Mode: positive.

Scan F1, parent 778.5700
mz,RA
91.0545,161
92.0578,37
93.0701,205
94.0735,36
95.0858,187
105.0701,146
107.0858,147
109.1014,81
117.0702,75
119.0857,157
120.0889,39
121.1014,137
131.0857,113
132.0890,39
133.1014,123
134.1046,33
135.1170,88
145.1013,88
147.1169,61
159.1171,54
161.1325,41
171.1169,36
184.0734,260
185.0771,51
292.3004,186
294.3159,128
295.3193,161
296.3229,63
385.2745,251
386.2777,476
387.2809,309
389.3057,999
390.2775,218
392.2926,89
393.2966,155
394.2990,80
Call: By mass alone: 159.1171 C12H15+, 147.1169 C11H15+, 145.1013 C11H13+, 135.1170 C10H15+, 133.1014 C10H13+, 131.0857 C10H11+, 121.1014 C9H13+, 119.0857 C9H11+, 117.0702 C9H9+, 109.1014 C8H13+, 107.0858 C8H11+, 105.0701 C8H9+, 95.0858 C7H11+, 93.0701 C7H9+, 91.0545 C7H7+. Often a marker: 91.0545 (benzyl or tropylium); isomers are possible. No confident formula. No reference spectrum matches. tR 56.8 min.

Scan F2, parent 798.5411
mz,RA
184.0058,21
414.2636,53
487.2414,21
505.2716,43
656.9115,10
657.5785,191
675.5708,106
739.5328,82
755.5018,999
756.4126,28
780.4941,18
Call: Likely formula C45H78NO7P ([M+Na]+, ion C45H78NNaO7P+). Class: Glycerophospholipids. A better scan would help confirm this. (p = 0.82). tR 57.0 min.
Peak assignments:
- 675.5708: C44H76NaO3+
- 755.5018: C43H73NaO7P+ loss of C2H5N

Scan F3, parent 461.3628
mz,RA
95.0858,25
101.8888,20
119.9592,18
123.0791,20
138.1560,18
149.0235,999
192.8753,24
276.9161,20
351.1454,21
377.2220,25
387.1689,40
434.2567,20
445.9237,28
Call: Likely formula C29H48O4 ([M+H]+, ion C29H49O4+). Class: Benzene and substituted derivatives. (p = 0.90). tR 57.0 min.
Peak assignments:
- 149.0235: C8H5O3+
Chance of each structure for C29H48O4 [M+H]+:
- 1-O-decyl 2-O-undecyl benzene-1,2-dicarboxylate, CCCCCCCCCCCOC(=O)c1ccccc1C(=O)OCCCCCCCCCC, p=0.16
- 2-henicosoxycarbonylbenzoic acid, CCCCCCCCCCCCCCCCCCCCCOC(=O)c1ccccc1C(=O)O, p=0.10
- 2-O-heptan-2-yl 1-O-tetradecyl benzene-1,2-dicarboxylate, CCCCCCCCCCCCCCOC(=O)c1ccccc1C(=O)OC(C)CCCCC, p=0.03
- something else, p=0.71

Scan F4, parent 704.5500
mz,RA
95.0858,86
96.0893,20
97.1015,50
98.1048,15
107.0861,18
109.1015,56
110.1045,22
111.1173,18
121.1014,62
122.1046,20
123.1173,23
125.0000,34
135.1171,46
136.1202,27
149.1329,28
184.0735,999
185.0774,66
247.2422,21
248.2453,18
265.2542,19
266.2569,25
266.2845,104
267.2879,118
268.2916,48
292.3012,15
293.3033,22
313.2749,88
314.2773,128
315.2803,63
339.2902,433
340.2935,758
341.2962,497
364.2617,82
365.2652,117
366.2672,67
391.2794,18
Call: Probably PE O-34:2, C39H76NO7P, as [M+H]+. The selected precursor is its M+2 isotope peak. (p = 0.77). tR 57.1 min.

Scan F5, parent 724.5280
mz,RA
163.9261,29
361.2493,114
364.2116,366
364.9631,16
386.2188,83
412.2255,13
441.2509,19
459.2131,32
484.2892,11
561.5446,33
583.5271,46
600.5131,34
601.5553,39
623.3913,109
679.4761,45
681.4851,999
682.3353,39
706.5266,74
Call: Ion formula probably C41H75NO7P+. A better scan would help confirm this. (p = 0.75). tR 57.3 min.
Peak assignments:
- 361.2493: C19H38O4P+
- 681.4851: C39H70O7P+ loss of C2H5N

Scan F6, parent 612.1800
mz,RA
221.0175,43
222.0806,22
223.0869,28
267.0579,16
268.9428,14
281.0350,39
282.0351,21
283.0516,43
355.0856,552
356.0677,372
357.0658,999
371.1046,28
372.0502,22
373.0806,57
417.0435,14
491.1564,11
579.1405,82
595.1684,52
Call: Reads as siloxane background ion. A better scan would help confirm this. (p = 0.93). tR 57.4 min.

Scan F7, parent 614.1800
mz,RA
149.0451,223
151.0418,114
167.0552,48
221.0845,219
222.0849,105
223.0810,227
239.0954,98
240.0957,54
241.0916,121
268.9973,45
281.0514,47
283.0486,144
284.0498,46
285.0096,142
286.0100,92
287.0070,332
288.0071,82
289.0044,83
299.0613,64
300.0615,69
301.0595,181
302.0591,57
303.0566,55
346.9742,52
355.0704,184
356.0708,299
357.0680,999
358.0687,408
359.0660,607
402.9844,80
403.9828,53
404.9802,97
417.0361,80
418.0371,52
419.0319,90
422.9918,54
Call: Formula candidates: C29H32N3O10S+ 0.11. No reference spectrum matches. tR 57.4 min.

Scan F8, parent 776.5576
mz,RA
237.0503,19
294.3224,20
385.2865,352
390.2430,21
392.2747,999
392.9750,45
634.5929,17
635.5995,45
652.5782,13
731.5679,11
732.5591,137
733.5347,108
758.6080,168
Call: Ion formula C45H79NO7P+; adduct and structure open. A better scan would help confirm this. tR 57.5 min.

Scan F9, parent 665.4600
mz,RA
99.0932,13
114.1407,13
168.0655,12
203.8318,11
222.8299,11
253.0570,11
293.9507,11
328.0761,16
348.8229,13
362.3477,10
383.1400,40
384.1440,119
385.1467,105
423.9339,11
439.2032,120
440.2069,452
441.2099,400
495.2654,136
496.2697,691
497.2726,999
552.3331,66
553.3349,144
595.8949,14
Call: Ion formula probably C42H64O4P+. The selected precursor is its M+2 isotope peak. tR 57.6 min.

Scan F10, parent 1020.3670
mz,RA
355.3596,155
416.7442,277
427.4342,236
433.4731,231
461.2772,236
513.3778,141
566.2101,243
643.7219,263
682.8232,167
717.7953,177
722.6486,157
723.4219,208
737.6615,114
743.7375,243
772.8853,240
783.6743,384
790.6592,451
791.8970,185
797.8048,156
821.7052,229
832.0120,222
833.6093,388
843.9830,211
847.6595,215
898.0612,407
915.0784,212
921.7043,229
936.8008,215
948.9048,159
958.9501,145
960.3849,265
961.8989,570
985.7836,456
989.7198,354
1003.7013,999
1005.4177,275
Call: Ion formula probably C38H69N7O17P3S+. Some main peaks are unassigned, so the spectrum may be mixed. tR 57.8 min.

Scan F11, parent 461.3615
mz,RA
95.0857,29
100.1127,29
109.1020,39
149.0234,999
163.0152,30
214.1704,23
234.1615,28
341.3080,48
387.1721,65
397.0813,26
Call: Likely formula C29H48O4 ([M+H]+, ion C29H49O4+). Class: Benzene and substituted derivatives. (p = 0.91). tR 58.2 min.
Peak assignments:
- 149.0234: C8H5O3+
Chance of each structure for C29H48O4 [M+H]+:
- 1-O-decyl 2-O-undecyl benzene-1,2-dicarboxylate, CCCCCCCCCCCOC(=O)c1ccccc1C(=O)OCCCCCCCCCC, p=0.16
- 2-henicosoxycarbonylbenzoic acid, CCCCCCCCCCCCCCCCCCCCCOC(=O)c1ccccc1C(=O)O, p=0.10
- 2-O-heptan-2-yl 1-O-tetradecyl benzene-1,2-dicarboxylate, CCCCCCCCCCCCCCOC(=O)c1ccccc1C(=O)OC(C)CCCCC, p=0.03
- something else, p=0.71

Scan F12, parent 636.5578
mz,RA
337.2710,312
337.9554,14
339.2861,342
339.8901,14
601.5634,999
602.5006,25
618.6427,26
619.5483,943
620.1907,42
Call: Ion formula C39H74NO5+; adduct and structure open. A better scan would help confirm this. tR 58.3 min.

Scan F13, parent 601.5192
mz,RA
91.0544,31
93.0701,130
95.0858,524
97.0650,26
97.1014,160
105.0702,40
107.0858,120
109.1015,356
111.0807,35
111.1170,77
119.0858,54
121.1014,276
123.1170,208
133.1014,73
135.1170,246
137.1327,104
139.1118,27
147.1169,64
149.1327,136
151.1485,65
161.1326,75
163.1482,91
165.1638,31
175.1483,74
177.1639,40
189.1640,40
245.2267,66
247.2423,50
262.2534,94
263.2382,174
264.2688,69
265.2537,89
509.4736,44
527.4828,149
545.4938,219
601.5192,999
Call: Likely formula C39H70O5 ([M+H-H2O]+, ion C39H69O4+). (p = 0.85). tR 58.4 min.
Peak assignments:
- 91.0544: C7H7+
- 93.0701: C7H9+
- 95.0858: C7H11+
- 97.0650: C6H9O+
- 97.1014: C7H13+
- 105.0702: C8H9+
- 107.0858: C8H11+
- 109.1015: C8H13+
- 111.0807: C7H11O+
- 111.1170: C8H15+
- 119.0858: C9H11+
- 121.1014: C9H13+
- 123.1170: C9H15+
- 133.1014: C10H13+
- 135.1170: C10H15+
- 137.1327: C10H17+
- 139.1118: C9H15O+
- 147.1169: C11H15+
- 149.1327: C11H17+
- 151.1485: C11H19+
- 161.1326: C12H17+
- 163.1482: C12H19+
- 165.1638: C12H21+
- 175.1483: C13H19+
- 177.1639: C13H21+
- 189.1640: C14H21+
- 245.2267: C18H29+
- 247.2423: C18H31+
- 263.2382: C18H31O+
- 265.2537: C18H33O+
- 509.4736: C36H61O+ loss of C3H8O3
- 527.4828: C36H63O2+ loss of C3H6O2
- 545.4938: C36H65O3+ loss of C3H4O
- 601.5192: precursor

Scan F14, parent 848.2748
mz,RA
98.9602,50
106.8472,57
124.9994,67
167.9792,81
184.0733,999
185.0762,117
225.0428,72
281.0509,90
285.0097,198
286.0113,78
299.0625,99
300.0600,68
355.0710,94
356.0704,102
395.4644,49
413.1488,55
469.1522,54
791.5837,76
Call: Reads as siloxane background ion. (p = 0.95). tR 58.6 min.

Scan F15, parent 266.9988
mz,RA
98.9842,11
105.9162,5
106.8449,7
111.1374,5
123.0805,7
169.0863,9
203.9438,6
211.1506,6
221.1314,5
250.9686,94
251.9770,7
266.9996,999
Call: Reads as inorganic or metal-containing ion. (p = 0.80). tR 59.2 min.

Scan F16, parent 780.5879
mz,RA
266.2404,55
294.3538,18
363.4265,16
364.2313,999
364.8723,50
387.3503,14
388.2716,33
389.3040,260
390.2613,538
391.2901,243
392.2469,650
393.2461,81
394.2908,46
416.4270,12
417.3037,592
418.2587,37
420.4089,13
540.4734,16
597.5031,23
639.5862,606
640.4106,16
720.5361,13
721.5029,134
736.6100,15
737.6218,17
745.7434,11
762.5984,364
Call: Ion formula C45H83NO7P+; adduct and structure open. Class: Glycerophospholipids. A better scan would help confirm this. (p = 0.95). tR 59.3 min.
Peak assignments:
- 389.3040: C25H41O3+
- 392.2469: C23H37O3P+•
- 417.3037: C29H39NO+•
- 639.5862: C40H80O3P+

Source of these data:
Species: Mus musculus
MS platform: LTQ Orbitrap Velos
Study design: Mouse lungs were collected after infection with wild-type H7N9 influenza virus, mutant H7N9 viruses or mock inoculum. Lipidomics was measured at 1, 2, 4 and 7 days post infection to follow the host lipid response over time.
Time: 2 days
Treatment: mock infection (PBS)
Method: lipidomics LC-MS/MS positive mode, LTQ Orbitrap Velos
Material: lung
Dataset: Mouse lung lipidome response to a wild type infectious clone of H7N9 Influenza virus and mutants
Tags: omics, lipidomics, H7N9
